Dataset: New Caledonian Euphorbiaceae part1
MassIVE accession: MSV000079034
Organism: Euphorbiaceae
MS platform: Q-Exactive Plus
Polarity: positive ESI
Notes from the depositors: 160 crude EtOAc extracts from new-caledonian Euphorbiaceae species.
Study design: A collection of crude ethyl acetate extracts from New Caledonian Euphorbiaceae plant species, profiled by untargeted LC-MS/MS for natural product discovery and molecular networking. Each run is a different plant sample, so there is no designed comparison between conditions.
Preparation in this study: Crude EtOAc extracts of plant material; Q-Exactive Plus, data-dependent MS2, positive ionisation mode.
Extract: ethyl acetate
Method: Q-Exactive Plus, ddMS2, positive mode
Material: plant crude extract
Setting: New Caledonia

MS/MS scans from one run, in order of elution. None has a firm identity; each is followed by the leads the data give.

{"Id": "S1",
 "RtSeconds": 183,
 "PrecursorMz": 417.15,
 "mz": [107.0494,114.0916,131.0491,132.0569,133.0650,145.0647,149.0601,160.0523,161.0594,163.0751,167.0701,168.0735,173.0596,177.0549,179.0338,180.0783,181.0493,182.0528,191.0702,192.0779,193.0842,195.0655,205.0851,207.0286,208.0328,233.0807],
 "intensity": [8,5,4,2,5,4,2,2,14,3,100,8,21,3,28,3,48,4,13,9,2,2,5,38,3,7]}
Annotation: Low-mass fragments fit 114.0916 C6H12NO+, 107.0494 C7H7O+.

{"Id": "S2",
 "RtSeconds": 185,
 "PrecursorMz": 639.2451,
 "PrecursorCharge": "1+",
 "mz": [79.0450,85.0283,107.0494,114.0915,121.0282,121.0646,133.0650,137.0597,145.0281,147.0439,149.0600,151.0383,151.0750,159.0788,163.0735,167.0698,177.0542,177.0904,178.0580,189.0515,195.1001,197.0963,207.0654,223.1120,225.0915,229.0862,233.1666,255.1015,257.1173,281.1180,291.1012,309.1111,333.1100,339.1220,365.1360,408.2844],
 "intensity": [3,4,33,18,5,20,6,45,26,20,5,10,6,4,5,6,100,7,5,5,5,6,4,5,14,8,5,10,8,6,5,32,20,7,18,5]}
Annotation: Low-mass fragments fit 114.0915 C6H12NO+, 107.0494 C7H7O+.

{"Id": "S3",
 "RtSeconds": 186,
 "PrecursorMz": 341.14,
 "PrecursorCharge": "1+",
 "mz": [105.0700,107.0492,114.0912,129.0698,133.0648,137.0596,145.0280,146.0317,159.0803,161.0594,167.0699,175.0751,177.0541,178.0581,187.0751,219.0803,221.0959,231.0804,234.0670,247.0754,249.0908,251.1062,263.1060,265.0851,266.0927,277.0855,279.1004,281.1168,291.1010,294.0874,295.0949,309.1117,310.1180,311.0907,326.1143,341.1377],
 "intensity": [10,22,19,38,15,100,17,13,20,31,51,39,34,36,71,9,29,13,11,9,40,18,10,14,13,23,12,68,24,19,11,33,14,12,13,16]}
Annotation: Low-mass fragments fit 129.0698 C10H9+, 107.0492 C7H7O+, 105.0700 C8H9+.

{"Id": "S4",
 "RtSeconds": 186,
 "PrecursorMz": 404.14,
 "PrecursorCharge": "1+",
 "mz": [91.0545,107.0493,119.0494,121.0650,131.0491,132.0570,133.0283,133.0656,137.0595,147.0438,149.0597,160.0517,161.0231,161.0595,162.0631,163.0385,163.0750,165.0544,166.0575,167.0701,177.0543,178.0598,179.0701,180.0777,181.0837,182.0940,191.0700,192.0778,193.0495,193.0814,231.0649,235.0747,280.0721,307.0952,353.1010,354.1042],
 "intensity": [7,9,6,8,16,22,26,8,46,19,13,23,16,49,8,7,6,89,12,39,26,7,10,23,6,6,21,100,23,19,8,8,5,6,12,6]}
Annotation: Probably not a sample metabolite as such: calcium adduct ion, CaC14H28N4O5S+. Confidence 0.59.

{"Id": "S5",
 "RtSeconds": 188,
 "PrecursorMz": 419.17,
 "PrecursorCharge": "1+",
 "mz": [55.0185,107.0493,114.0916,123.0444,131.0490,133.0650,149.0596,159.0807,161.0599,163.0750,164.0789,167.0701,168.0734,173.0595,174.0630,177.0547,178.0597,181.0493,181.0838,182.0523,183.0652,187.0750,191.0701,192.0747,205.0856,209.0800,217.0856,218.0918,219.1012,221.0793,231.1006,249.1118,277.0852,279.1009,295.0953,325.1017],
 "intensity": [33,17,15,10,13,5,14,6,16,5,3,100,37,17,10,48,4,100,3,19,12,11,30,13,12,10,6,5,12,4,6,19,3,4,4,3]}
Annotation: Low-mass fragments fit 123.0444 C7H7O2+, 114.0916 C6H12NO+, 107.0493 C7H7O+, 55.0185 C3H3O+.

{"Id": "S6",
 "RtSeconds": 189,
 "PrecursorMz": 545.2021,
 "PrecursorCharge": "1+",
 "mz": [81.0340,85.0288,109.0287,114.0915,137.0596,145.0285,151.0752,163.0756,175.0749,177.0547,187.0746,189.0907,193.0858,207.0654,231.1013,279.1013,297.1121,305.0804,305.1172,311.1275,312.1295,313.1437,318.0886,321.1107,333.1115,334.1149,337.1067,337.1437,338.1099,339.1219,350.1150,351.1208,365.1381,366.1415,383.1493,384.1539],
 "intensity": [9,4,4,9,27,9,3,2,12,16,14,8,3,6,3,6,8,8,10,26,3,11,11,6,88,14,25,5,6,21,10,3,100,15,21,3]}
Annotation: Low-mass fragments fit 114.0915 C6H12NO+, 81.0340 C5H5O+.

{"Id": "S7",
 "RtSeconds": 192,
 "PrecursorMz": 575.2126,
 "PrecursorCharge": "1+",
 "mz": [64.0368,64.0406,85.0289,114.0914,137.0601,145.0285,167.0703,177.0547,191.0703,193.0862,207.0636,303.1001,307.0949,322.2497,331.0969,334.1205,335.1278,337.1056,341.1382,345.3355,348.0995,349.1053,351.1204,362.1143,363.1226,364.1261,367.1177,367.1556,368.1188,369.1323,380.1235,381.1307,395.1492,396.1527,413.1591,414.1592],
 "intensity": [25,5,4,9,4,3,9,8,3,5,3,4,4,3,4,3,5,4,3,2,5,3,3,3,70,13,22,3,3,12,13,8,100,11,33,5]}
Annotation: Low-mass fragments fit 114.0914 C6H12NO+.

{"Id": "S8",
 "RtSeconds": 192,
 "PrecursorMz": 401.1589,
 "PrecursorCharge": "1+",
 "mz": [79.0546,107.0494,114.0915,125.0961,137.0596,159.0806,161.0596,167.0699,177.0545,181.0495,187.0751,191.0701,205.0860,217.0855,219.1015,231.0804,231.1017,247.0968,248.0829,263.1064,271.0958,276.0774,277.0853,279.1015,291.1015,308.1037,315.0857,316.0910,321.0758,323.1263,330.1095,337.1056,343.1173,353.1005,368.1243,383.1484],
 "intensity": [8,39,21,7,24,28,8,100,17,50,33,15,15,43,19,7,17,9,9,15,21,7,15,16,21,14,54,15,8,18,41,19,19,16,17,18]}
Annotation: Low-mass fragments fit 114.0915 C6H12NO+, 107.0494 C7H7O+, 79.0546 C6H7+.

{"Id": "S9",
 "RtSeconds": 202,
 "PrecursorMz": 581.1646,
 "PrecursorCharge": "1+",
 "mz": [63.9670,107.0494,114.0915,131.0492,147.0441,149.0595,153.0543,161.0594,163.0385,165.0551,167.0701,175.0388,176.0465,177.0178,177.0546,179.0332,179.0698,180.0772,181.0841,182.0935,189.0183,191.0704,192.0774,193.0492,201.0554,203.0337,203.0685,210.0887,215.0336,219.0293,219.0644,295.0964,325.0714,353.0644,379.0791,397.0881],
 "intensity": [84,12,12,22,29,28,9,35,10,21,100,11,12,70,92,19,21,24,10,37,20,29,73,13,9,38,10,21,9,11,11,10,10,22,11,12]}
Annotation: Low-mass fragments fit 114.0915 C6H12NO+, 107.0494 C7H7O+.

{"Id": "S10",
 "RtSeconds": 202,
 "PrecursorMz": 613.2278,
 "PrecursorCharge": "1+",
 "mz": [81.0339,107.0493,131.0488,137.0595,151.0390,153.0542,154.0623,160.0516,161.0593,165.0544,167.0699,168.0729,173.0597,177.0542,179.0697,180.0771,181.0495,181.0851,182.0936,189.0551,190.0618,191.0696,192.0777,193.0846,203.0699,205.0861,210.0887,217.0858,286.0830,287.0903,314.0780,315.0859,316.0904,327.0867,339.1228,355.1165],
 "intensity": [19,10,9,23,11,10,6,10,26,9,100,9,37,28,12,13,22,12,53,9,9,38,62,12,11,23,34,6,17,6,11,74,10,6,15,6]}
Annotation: Low-mass fragments fit 107.0493 C7H7O+, 81.0339 C5H5O+.

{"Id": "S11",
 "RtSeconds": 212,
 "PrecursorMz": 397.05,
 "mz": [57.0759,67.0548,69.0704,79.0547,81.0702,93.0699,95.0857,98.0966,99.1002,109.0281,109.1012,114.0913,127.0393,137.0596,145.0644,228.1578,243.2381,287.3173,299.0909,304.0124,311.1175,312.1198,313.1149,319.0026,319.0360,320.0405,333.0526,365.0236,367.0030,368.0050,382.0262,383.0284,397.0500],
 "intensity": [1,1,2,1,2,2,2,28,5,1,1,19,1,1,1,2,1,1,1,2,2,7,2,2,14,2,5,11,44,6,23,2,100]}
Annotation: Low-mass fragments fit 98.0966 C6H12N+, 81.0702 C6H9+.

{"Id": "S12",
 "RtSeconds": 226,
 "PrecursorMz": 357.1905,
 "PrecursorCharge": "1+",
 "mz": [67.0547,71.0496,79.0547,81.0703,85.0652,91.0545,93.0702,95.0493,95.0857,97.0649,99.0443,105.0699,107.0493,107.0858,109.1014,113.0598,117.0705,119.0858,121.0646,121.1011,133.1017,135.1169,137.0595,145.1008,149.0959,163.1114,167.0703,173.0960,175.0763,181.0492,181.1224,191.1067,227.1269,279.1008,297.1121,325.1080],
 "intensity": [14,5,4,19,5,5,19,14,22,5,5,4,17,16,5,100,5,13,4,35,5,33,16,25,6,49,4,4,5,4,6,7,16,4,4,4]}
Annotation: Low-mass fragments fit 145.1008 C11H13+, 135.1169 C10H15+, 119.0858 C9H11+, 117.0705 C9H9+, 113.0598 C6H9O2+, 107.0858 C8H11+, 107.0493 C7H7O+, 99.0443 C5H7O2+, 95.0857 C7H11+, 95.0493 C6H7O+, 93.0702 C7H9+, 81.0703 C6H9+, 67.0547 C5H7+.

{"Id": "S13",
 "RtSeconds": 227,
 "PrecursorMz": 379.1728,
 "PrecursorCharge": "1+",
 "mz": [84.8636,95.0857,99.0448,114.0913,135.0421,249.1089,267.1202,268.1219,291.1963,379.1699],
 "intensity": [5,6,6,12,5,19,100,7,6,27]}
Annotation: Low-mass fragments fit 99.0448 C5H7O2+, 95.0857 C7H11+.

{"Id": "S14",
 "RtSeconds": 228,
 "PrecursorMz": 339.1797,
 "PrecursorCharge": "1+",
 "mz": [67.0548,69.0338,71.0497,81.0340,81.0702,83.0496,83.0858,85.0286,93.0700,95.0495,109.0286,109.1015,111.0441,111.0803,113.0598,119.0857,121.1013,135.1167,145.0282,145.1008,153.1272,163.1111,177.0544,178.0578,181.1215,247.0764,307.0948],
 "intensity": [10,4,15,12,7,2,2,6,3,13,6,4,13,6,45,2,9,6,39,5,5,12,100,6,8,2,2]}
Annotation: Low-mass fragments fit 145.1008 C11H13+, 135.1167 C10H15+, 113.0598 C6H9O2+, 109.0286 C6H5O2+, 95.0495 C6H7O+, 85.0286 C4H5O2+, 81.0702 C6H9+, 81.0340 C5H5O+, 71.0497 C4H7O+, 67.0548 C5H7+.

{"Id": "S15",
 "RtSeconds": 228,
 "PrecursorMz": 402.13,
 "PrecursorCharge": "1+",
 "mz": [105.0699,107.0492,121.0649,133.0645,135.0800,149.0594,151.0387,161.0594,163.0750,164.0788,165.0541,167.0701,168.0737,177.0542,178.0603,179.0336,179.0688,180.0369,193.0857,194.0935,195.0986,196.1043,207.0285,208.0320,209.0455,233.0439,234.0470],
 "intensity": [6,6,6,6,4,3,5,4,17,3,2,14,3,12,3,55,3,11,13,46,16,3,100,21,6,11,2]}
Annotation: Low-mass fragments fit 121.0649 C8H9O+, 107.0492 C7H7O+, 105.0699 C8H9+.
